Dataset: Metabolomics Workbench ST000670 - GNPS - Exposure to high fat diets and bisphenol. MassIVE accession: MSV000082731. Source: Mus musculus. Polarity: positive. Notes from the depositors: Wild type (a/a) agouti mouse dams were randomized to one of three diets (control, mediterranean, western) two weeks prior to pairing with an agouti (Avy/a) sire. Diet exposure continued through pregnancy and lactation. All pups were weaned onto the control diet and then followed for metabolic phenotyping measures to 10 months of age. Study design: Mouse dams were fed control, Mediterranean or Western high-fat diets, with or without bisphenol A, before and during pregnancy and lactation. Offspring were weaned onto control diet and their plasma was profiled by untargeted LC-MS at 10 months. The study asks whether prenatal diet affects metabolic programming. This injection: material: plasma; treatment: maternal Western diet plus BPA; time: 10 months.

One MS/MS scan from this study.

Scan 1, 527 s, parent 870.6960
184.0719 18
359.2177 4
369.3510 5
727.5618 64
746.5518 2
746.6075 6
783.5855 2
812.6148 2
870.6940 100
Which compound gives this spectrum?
A weak lead: PC 42:2, C50H97NO8P, [M]+.
Fragment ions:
- 184.0719 C5H15NO4P+
- 369.3510 C27H45+
- 727.5618 C42H80O7P+
- 746.6075 C42H85NO7P+
- 870.6940 C50H97NO8P+ precursor
